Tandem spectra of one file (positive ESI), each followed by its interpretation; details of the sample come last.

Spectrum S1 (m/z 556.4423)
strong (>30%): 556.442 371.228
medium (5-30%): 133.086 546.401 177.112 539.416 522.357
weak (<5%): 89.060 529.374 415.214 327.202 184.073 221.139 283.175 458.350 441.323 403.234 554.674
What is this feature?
Precursor loses NH3 to 539.416. Tentatively Octaethylene glycol monododecyl ether, CCCCCCCCCCCCOCCOCCOCCOCCOCCOCCOCCOCCO or a related isomer (C28H58O9, [M+NH4]+). Likely class: Organooxygen compounds. Retention time: 91 s.
Candidates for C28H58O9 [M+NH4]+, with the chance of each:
  Octaethylene glycol monododecyl ether, CCCCCCCCCCCCOCCOCCOCCOCCOCCOCCOCCOCCO, p=0.69
  none of these, p=0.31

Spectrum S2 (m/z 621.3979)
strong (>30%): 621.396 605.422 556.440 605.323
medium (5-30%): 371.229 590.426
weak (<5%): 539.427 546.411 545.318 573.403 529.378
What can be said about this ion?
Ion formula probably C30H62KO10+. Another ion of the same compound would help confirm this. Much of the strong signal is not assigned to this ion. Retention time: 91 s.

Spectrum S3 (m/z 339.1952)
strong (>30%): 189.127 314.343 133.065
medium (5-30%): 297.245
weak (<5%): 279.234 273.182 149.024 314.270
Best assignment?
Ion formula probably C22H27O3+. Retention time: 92 s.

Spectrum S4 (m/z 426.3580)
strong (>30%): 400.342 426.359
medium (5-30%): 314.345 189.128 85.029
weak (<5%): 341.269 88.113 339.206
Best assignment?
Ion formula probably C25H48NO4+. Likely class: Fatty Acyls. Retention time: 92 s.

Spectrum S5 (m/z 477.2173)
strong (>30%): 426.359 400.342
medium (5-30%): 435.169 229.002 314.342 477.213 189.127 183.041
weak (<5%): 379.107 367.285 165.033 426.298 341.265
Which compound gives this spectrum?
Precursor loses C3H6 to 435.169. Ion formula probably C22H39O7P2+. A better scan would help confirm this. Much of the strong signal is not assigned to this ion. Retention time: 92 s.

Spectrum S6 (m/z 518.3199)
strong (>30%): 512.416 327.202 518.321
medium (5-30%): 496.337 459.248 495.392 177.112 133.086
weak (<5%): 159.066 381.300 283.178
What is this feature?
Precursor loses C3H9N to 459.248. Composition C24H50NNaO7P+; not identified further. Much of the strong signal is not assigned to this ion. Retention time: 93 s.

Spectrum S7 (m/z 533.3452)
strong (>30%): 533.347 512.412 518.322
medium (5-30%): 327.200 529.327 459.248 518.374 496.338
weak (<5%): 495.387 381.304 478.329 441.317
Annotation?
Composition C26H54KO8+; not identified further. Another ion of the same compound would help confirm this. Retention time: 93 s.

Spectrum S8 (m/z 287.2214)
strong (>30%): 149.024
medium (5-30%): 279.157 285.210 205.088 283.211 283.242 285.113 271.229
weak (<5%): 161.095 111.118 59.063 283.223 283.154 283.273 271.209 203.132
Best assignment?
Likely formula C16H30O4 ([M+H]+, ion C16H31O4+). Retention time: 95 s.

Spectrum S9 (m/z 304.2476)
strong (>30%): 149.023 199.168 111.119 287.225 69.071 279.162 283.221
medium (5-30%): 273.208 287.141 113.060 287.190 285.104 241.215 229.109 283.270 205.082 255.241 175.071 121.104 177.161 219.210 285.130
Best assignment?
Ion formula probably C16H34NO4+. Retention time: 95 s.

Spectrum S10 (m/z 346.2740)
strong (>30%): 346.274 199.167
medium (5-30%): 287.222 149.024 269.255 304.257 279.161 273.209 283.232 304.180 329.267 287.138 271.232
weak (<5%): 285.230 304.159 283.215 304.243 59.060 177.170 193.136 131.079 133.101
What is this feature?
Ion formula probably C22H36NO2+. Retention time: 96 s.

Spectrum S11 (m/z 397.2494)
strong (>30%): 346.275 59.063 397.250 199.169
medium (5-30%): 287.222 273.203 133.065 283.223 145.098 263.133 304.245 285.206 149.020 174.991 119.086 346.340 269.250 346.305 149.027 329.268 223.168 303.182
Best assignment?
Ion formula probably C24H33N2O3+. A better scan would help confirm this. Much of the strong signal is not assigned to this ion. Retention time: 96 s.

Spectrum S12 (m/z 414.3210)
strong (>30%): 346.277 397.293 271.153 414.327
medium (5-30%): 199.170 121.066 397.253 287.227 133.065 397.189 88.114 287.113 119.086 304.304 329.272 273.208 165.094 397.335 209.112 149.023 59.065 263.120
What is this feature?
Precursor loses NH3 to 397.293. By mass alone: 119.086 C9H11+. Tentative formulas, best first: C23H44NO5+ (59% of fragment height). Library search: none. Retention time: 96 s.

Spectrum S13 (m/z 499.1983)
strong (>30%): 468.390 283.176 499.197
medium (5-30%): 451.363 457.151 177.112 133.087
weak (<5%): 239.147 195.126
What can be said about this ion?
Ion formula probably C27H31O9+. May be an in-source fragment. Much of the strong signal is not assigned to this ion. Retention time: 96 s.

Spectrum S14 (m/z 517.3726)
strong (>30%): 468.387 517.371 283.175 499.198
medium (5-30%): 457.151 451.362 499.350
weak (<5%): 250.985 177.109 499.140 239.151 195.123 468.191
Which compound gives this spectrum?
Ion formula probably C26H54NaO8+. A better scan would help confirm this. Much of the strong signal is not assigned to this ion. Retention time: 96 s.

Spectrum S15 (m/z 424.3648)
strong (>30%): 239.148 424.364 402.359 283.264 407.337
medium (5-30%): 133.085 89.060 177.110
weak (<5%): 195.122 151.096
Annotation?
Precursor loses NH3 to 407.337. Likely Laureth-5, CCCCCCCCCCCCOCCOCCOCCOCCOCCO or a close isomer (C22H46O6, [M+NH4]+). Likely class: Organooxygen compounds. Retention time: 97 s.
Candidates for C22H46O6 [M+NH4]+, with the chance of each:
  Laureth-5, CCCCCCCCCCCCOCCOCCOCCOCCOCCO, p=0.75
  CCCCCCCCCCC(C)OCCOCCOCCOCCOCCO, p=0.04
  none of these, p=0.21

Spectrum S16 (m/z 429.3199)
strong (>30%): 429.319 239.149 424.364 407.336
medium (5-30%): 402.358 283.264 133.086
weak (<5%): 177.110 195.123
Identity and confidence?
Precursor loses C6H10O4 to 283.264. Composition C22H46NaO6+; not identified further. Another ion of the same compound would help confirm this. Retention time: 97 s.

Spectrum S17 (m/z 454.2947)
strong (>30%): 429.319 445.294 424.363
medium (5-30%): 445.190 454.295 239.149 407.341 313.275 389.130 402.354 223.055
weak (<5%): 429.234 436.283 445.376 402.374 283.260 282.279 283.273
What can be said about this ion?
Precursor loses C2H8NO4P to 313.275. Ion formula probably C21H45NO7P+. Much of the strong signal is not assigned to this ion. Retention time: 98 s.

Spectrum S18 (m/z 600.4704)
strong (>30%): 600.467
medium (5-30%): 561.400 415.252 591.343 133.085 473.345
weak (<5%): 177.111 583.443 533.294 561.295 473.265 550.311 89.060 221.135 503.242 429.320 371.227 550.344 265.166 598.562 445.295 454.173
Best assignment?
Precursor loses NH3 to 583.443. Composition C30H66NO10+; not identified further. Retention time: 99 s.

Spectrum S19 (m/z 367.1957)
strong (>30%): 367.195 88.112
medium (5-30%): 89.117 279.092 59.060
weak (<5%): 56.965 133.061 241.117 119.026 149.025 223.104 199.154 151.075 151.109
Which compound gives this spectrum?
By mass alone: 88.112 C5H14N+, 59.060 C2H7N2+. Formula: undetermined. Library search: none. Retention time: 100 s.

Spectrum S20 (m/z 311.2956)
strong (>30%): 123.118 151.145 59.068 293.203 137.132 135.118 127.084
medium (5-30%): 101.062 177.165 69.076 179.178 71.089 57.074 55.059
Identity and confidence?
Ion formula probably C20H39O2+. Much of the strong signal is not assigned to this ion. Retention time: 102 s.

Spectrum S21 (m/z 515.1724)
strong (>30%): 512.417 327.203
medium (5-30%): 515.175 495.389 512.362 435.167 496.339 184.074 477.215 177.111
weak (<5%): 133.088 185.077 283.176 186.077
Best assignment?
Ion formula probably C22H38KO7P2+. Another ion of the same compound would help confirm this. Much of the strong signal is not assigned to this ion. Retention time: 103 s.

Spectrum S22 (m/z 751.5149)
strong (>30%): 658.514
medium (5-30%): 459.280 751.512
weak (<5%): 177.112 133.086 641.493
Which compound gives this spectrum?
Ion formula probably C37H76NaO13+. Another ion of the same compound would help confirm this. Retention time: 104 s.

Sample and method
Source: Mus musculus
Time: 1 year old
Material: retinal tissue
Genotype: wild type
Project: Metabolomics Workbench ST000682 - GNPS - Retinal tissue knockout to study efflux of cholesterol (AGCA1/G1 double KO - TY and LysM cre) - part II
